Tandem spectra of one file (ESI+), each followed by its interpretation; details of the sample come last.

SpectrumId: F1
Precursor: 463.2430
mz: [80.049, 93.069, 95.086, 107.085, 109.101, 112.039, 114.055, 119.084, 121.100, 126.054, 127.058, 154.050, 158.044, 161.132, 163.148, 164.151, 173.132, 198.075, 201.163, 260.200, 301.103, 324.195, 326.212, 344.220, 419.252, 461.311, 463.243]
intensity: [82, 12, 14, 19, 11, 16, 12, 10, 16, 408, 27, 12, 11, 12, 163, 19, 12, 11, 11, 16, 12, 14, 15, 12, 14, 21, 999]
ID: Fragments with one fitting formula: 163.148 C12H19+. Formula candidates: C24H35N2O7+ 0.26. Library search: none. Retention 446 s.

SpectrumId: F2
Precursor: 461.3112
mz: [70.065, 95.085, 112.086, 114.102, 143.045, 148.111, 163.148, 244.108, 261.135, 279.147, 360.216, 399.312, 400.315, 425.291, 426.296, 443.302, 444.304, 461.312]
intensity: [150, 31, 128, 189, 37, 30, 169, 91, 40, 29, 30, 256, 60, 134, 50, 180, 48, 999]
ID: Losses from the precursor: H2O to 443.302, 2 H2O to 425.291. C25H41N4O4+; most likely C25H40N4O4 as [M+H]+. No structure assigned. Retention 436 s.

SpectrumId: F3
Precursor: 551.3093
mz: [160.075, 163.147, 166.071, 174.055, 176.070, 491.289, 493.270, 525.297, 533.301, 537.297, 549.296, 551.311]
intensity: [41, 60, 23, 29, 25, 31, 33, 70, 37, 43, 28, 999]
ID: Losses from the precursor: H2O to 533.301, C2H4O2 to 491.289. Tentative composition C32H43N2O6+. Retention 432 s.

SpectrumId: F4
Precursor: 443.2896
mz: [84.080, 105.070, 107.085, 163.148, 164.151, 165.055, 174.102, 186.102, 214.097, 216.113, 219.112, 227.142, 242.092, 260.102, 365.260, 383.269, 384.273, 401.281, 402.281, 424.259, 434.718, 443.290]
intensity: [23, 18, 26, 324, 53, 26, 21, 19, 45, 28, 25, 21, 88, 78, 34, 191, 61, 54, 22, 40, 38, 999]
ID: Losses from the precursor: C2H2O to 401.281, C2H4O2 to 383.269. Main product ions: 401.281 C24H37N2O3+, 383.269 C24H35N2O2+, 365.260 C24H33N2O+, 163.148 C12H19+. Tentative composition C26H39N2O4+. Retention 427 s.

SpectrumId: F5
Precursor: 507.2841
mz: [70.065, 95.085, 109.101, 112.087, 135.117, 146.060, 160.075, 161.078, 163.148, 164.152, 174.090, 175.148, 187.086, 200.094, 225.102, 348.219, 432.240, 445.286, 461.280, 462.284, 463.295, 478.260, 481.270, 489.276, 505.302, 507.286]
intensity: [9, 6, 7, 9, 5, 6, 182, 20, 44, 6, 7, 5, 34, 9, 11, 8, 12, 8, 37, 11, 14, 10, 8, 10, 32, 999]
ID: Losses from the precursor: CH2O2 to 461.280. Peaks explained: 463.295 C29H39N2O3+, 461.280 C29H37N2O3+, 225.102 C14H13N2O+, 187.086 C11H11N2O+, 163.148 C12H19+, 160.075 C10H10NO+. Tentative composition C30H39N2O5+. Retention 436 s.

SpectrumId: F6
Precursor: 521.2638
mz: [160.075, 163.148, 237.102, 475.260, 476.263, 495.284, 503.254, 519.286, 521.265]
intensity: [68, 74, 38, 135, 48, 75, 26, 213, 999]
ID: Losses from the precursor: H2O to 503.254, CH2O2 to 475.260. Tentative composition C30H37N2O6+. Retention 435 s.
Structure candidates for C30H36N2O6 [M+H]+, most likely first: CC(C)C1=CC23CCC4C(C)(C(=O)O)CCCC4(C)C2CC1C1C(=O)N(c2cccc([N+](=O)[O-])c2)C(=O)C13 42%; not listed 58%

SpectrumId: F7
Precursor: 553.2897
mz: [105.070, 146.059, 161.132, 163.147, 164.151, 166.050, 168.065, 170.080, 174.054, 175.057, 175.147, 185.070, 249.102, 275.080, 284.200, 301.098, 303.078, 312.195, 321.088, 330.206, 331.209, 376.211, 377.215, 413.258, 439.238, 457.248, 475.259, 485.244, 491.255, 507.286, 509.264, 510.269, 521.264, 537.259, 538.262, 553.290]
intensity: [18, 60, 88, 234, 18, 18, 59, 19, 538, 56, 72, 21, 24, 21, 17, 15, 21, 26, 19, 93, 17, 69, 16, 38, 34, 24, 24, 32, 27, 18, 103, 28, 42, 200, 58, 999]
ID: Main product ions: 537.259 C30H37N2O7+, 509.264 C29H37N2O6+, 330.206 C20H28NO3+, 174.054 C10H8NO2+, 163.147 C12H19+, 161.132 C12H17+. Tentative composition C31H41N2O7+. Retention 447 s.

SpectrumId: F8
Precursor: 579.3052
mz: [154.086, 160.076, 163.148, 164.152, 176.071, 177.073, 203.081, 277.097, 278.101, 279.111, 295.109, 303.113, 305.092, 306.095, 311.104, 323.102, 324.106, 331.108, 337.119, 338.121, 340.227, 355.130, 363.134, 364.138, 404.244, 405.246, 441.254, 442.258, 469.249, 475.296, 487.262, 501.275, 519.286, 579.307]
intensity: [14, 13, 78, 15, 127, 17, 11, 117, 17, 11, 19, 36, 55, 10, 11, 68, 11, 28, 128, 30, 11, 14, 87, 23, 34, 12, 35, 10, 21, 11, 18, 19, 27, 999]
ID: Losses from the precursor: C2H4O2 to 519.286. Fragments with one fitting formula: 163.148 C12H19+. No confident formula. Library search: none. Retention 441 s.

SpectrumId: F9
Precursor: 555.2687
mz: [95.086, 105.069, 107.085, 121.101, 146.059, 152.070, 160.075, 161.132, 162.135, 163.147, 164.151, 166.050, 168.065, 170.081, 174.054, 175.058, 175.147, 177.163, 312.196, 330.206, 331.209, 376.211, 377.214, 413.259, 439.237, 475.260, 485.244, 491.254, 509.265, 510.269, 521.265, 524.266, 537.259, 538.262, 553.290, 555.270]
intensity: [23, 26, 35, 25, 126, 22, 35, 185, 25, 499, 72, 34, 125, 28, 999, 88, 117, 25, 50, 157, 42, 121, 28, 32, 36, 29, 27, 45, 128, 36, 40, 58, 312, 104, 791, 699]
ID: Losses from the precursor: H2O to 537.259, CH2O2 to 509.265. No confident formula. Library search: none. Retention 450 s.

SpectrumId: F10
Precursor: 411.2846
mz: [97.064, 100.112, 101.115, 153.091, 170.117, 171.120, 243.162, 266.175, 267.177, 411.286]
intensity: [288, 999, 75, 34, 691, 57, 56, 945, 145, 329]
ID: Tentative composition C22H39N2O5+. Retention 444 s.

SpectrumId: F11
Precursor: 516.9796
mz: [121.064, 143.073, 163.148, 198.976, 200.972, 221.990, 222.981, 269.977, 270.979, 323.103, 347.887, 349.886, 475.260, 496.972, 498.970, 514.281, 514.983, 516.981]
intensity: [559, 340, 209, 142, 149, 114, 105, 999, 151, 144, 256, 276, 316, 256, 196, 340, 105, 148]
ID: Reads as inorganic or metal-containing ion. Retention 440 s.

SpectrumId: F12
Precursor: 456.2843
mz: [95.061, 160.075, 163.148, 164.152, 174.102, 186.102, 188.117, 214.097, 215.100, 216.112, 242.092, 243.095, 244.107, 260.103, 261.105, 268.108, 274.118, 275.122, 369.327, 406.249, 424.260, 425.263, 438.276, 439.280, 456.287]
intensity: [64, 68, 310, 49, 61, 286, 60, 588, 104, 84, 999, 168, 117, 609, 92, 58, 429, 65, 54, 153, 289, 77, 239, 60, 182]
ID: Losses from the precursor: H2O to 438.276, CH4O to 424.260. Formula candidates: C26H38N3O4+ 0.64. Top candidate: [M+H]+ of C26H37N3O4. Assuming C26H38N3O4+: fragments: 274.118 C14H16N3O3+, 260.103 C13H14N3O3+, 242.092 C13H12N3O2+, 214.097 C12H12N3O+. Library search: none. Retention 435 s.

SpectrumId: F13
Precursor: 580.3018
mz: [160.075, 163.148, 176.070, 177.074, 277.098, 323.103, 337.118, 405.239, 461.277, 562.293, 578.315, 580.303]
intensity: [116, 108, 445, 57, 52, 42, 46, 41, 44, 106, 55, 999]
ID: Losses from the precursor: H2O to 562.293. Fragments: 176.070 C10H10NO2+, 160.075 C10H10NO+. Tentative composition C33H38N7O3+. Retention 451 s.

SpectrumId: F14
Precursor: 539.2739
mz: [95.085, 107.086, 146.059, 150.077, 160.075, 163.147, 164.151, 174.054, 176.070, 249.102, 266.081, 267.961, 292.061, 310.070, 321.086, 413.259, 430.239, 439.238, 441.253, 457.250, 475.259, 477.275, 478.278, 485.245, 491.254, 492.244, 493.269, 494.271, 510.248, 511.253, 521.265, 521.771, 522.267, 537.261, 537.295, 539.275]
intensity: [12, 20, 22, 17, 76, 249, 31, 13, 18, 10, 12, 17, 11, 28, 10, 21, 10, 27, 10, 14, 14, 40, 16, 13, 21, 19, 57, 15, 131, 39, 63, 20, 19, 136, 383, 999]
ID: Losses from the precursor: H2O to 521.265, CH2O2 to 493.269. Fragments with one fitting formula: 107.086 C8H11+. No confident formula. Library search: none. Retention 431 s.

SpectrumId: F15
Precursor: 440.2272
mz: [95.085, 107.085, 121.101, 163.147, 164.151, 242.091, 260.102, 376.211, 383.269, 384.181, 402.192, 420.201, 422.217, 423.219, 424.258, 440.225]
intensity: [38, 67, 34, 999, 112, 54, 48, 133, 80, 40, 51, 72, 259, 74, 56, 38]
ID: Losses from the precursor: H2O to 422.217, CH2O2 + H2O to 376.211. Formula candidates: C22H34NO8+ 0.88. Top candidate: [M+H]+ of C22H33NO8. Assuming C22H34NO8+: fragments: 422.217 C22H32NO7+, 163.147 C12H19+. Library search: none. Retention 430 s.

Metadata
Sample origin: Dendrilla (sponge)
Study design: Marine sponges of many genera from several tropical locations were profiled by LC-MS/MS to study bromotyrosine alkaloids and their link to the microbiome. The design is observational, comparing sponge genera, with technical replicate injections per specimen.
Material: frozen sponge tissue
Extract: dichloromethane-methanol (1:1)
Setting: Solomon Islands
Method: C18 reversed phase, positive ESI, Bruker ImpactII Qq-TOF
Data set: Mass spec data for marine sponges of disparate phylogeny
